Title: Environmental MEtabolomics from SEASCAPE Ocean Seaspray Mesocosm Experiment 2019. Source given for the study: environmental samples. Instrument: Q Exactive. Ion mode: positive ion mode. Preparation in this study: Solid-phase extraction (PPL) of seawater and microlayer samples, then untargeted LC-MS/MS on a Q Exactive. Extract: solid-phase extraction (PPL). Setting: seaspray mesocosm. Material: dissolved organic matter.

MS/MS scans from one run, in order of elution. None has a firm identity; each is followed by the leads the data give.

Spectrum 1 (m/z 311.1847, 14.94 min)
153.0542;4 <C8H9O3+>
181.0492;4 <C9H9O4+>
209.1169;100 <C12H17O3+>
237.1118;51 <C13H17O4+ (C4H10O lost)>
255.1218;3
Assignment: Likely formula C17H26O5 ([M+H]+, ion C17H27O5+). Confidence 0.83.

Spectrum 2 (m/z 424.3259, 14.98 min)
57.0332;86 <C3H5O+>
59.0489;65 <C3H7O+>
69.0694;3
75.0433;10 <C3H7O2+>
79.0261;3
81.0694;28 <C6H9+>
87.0798;3
97.0643;19 <C6H9O+>
99.0800;44 <C6H11O+>
101.0948;10 <C6H13O+>
104.9887;3
105.0328;3
115.0750;100 <C6H11O2+>
117.0908;27 <C6H13O2+>
127.9358;3
127.9451;3
133.0998;6 <C10H13+>
135.0800;4
145.0996;5
147.0237;3
150.0256;4
151.0732;7
157.1219;85 <C9H17O2+>
170.1028;4
197.1299;3
229.1214;6
294.0756;3
364.1868;3
Assignment: Tentatively C=CCOCC(C)OCC(C)OCC(C)OCC(C)OCC(C)OCC(C)O (C21H42O7, [M+NH4]+). Confidence 0.61.
Chance of each structure for C21H42O7 [M+NH4]+: C=CCOCC(C)OCC(C)OCC(C)OCC(C)OCC(C)OCC(C)O (61%) | C=CCOC(C)COC(C)COC(C)COC(C)COC(C)COC(C)CO (in silico) (3%) | none of these (36%)

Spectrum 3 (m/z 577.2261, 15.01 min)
69.0695;6 <C5H9+>
149.0230;100 <C8H5O3+>
193.0491;68 <C10H9O4+>
199.0749;8 <C13H11O2+>
217.0854;42 <C13H13O3+>
255.0857;21 <C12H15O6+>
261.1117;15 <C15H17O4+>
279.1222;7 <C15H19O5+>
281.1016;7 <C14H17O6+>
323.1483;23 <C17H23O6+>
341.0649;26 <C18H13O7+>
359.0755;7 <C18H15O8+>
385.0907;17 <C20H17O8+>
427.1372;7 <C23H23O8+>
429.1167;6 <C22H21O9+>
471.1644;5 <C25H27O9+>
505.3319;3
Assignment: Likely formula C29H36O12 ([M+H]+, ion C29H37O12+). Confidence 0.74.

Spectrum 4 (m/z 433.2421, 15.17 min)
81.0696;14 <C6H9+>
109.1004;16 <C8H13+>
111.0433;13 <C6H7O2+>
115.0750;14 <C6H11O2+>
119.0852;12 <C9H11+>
129.0545;39 <C6H9O3+>
147.0656;14 <C6H11O4+>
159.1151;14
173.0973;14
175.1113;12 <C12H15O+>
183.1005;13 <C10H15O3+>
201.1108;16 <C10H17O4+>
215.1275;48 <C11H19O4+>
273.1678;21
301.8989;15
333.0934;100
390.2436;23
Assignment: The ion is C21H37O9+. This scan alone may not settle the call. Confidence 0.94.

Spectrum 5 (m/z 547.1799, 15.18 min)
69.0694;4 <C5H9+>
89.0590;4
149.0231;100 <C8H5O3+>
167.0333;6 <C8H7O4+>
189.0541;22 <C11H9O3+>
207.0648;43 <C11H11O4+>
217.0841;7
227.0516;9
247.0958;7 <C14H15O4+>
253.1060;11 <C13H17O5+>
293.1380;4
321.1697;24
323.1484;16 <C17H23O6+>
355.0803;11 <C19H15O7+>
431.1289;5
461.1404;5
Assignment: Tentative composition C27H31O12+. Confidence 0.68.

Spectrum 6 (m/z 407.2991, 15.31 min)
57.0332;100 <C3H5O+>
58.0367;4
59.0489;52 <C3H7O+>
69.0696;4 <C5H9+>
75.0437;8 <C3H7O2+>
79.0538;3
81.0696;22 <C6H9+>
87.0801;3
97.0645;18 <C6H9O+>
99.0801;28 <C6H11O+>
101.0955;4
115.0751;48 <C6H11O2+>
117.0908;9 <C6H13O2+>
157.1221;30 <C9H17O2+>
193.0490;3
Assignment: Tentatively C=CCOCC(C)OCC(C)OCC(C)OCC(C)OCC(C)OCC(C)O (C21H42O7, [M+H]+). Likely class: Organooxygen compounds. Confidence 0.55.
Chance of each structure for C21H42O7 [M+H]+: C=CCOCC(C)OCC(C)OCC(C)OCC(C)OCC(C)OCC(C)O (55%) | none of these (45%)

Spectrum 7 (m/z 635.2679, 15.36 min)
133.0276;4
149.0229;100 <C8H5O3+>
171.0443;4 <C11H7O2+>
189.0541;43 <C11H9O3+>
193.0489;39 <C10H9O4+>
207.0647;39 <C11H11O4+>
233.0800;7 <C13H13O4+>
247.0947;4 <C14H15O4+>
255.0849;29 <C12H15O6+>
265.1052;4
295.1170;36 <C15H19O6+>
323.1478;26 <C17H23O6+>
341.0642;15 <C18H13O7+>
355.0801;5 <C19H15O7+>
359.0747;5 <C18H15O8+>
385.0915;7 <C20H17O8+>
403.1747;4 <C22H27O7+>
421.1852;5 <C22H29O8+>
443.1319;4
457.1471;3
519.1816;6
563.3754;37
564.3785;5
Assignment: Likely formula C32H42O13 ([M+H]+, ion C32H43O13+). Another ion of the same compound would help confirm this. Confidence 0.89.

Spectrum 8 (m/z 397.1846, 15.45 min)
149.0229;51 <C8H5O3+>
151.0749;5 <C9H11O2+>
163.0385;10 <C9H7O3+>
167.0335;7 <C8H7O4+>
189.0540;25 <C11H9O3+>
207.0648;12 <C11H11O4+>
221.0809;5 <C12H13O4+>
249.0749;4
253.1062;100 <C13H17O5+>
281.1009;5 <C14H17O6+>
293.1376;59 <C16H21O5+>
321.1320;4
379.2241;3
Assignment: Likely formula C20H28O8 ([M+H]+, ion C20H29O8+). Confidence 0.83.

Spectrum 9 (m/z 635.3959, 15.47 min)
149.0232;5 <C8H5O3+>
255.0831;8
313.1252;3
403.1730;3
421.1831;5
519.1820;6
563.3753;100 <C27H56NaO10+ (C3H4O2 lost)>
564.3782;17
635.3961;52 <C30H60NaO12+ precursor>
Assignment: Likely formula C30H60O12 ([M+Na]+, ion C30H60NaO12+). This scan alone may not settle the call. Confidence 0.89.

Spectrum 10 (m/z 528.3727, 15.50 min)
59.0488;4 <C3H7O+>
73.0645;82 <C4H9O+>
87.0437;12 <C4H7O2+>
145.0857;100 <C7H13O3+>
149.0229;3
Assignment: Likely formula C25H50O10 ([M+NH4]+, ion C25H54NO10+). Confidence 0.84.

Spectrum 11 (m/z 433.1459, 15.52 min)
73.0644;4 <C4H9O+>
81.0695;1
83.0486;1
95.0850;1 <C7H11+>
119.0848;1 <C9H11+>
121.1001;1 <C9H13+>
123.0801;1
125.0589;1 <C7H9O2+>
133.1005;1 <C10H13+>
135.0795;1 <C9H11O+>
143.0700;3 <C7H11O3+>
143.0851;1 <C11H11+>
145.0857;3 <C7H13O3+>
145.1005;1
147.1157;1
149.0235;2 <C8H5O3+>
159.1157;1 <C12H15+>
161.1315;1 <C12H17+>
167.0676;15 <C7H12NaO3+>
175.1111;1
289.0677;14 <C13H14NaO6+>
290.0713;2
333.0937;20 <C15H18NaO7+>
334.0959;3
361.1237;1 <C17H22NaO7+ (C3H4O2 lost)>
369.2787;1
433.1458;100 <C20H26NaO9+ precursor>
Assignment: Tentative composition C20H26NaO9+. Confidence 0.66.

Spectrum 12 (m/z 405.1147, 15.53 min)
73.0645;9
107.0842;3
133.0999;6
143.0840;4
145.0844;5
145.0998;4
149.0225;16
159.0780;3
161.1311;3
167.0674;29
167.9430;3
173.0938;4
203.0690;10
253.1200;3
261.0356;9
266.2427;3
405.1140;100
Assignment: Small ions: 149.0225 C8H5O3+, 73.0645 C4H9O+. Often a marker: 149.0225 (phthalate); isomers are possible.

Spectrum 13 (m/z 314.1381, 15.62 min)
268.0964;55 <C16H14NO3+ (C2H6O lost)>
269.0997;6
286.1069;100 <C16H16NO4+ (C2H4 lost)>
287.1102;10
Assignment: [M+H]+ of C18H19NO4, probably Coumarin 314, CCOC(=O)c1cc2cc3c4c(c2oc1=O)CCCN4CCC3. Confidence 0.86.
Chance of each structure for C18H19NO4 [M+H]+: Coumarin 314, CCOC(=O)c1cc2cc3c4c(c2oc1=O)CCCN4CCC3 (86%) | none of these (14%)

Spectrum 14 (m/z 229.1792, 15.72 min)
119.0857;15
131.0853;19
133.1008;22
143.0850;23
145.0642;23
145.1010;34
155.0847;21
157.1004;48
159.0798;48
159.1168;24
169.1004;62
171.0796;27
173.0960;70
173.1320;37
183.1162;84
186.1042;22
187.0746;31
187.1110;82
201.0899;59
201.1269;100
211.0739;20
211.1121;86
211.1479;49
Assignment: No annotation.

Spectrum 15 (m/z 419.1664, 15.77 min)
69.0695;16 <C5H9+>
99.0072;4 <C4H3O3+>
149.0228;61 <C8H5O3+>
150.0258;2
167.0329;5 <C8H7O4+>
167.0671;7 <C7H12NaO3+>
185.0801;3 <C9H13O4+>
217.0852;25 <C13H13O3+>
235.0958;8 <C13H15O4+>
275.0873;2
303.0833;6 <C14H16NaO6+>
333.0937;6 <C15H18NaO7+ (C5H10O lost)>
419.1664;100 <C20H28NaO8+ precursor>
Assignment: Tentative composition C20H28NaO8+. This scan alone may not settle the call. Confidence 0.86.

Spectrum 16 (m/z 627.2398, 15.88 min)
71.0967;1
75.0253;1
80.0331;1
82.0166;1
149.0230;5 <C8H5O3+>
189.0548;1 <C11H9O3+>
193.0504;2
207.0636;2 <C11H11O4+>
255.0849;1 <C12H15O6+>
277.0674;19 <C12H14NaO6+>
278.0693;2
295.1144;1 <C13H20NaO6+>
335.3300;2
360.9493;1
363.1420;2 <C19H23O7+>
372.9146;1
373.1603;2 <C19H26NaO6+>
375.1405;21 <C18H24NaO7+>
376.1439;4
428.1123;1
480.0746;1
503.0592;1
539.1859;2 <C27H32NaO10+ (C4H8O2 lost)>
541.1662;20 <C26H30NaO11+ (C5H10O lost)>
542.1710;6
555.1772;1
584.7280;1
627.2397;100 <C31H40NaO12+ precursor>
Assignment: Likely formula C31H40O12 ([M+Na]+, ion C31H40NaO12+). Confidence 0.85.

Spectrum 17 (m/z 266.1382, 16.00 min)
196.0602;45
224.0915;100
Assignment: Losses from the precursor: C3H6 to 224.0915. Ranked ion formulas (unconfirmed): C14H20NO4+ 0.85. Under C14H20NO4+: fragments: 224.0915 C11H14NO4+, 196.0602 C9H10NO4+.

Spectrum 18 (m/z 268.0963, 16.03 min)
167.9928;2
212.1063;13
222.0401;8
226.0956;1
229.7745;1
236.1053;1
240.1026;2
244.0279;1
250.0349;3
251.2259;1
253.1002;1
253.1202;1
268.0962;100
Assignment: The ion is C16H14NO3+.

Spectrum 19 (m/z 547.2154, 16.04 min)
149.0231;100 <C8H5O3+>
189.0543;14 <C11H9O3+>
207.0649;55 <C11H11O4+>
323.1482;13 <C17H23O6+>
355.0807;11 <C19H15O7+>
Assignment: Tentative composition C28H35O11+. Confidence 0.58.
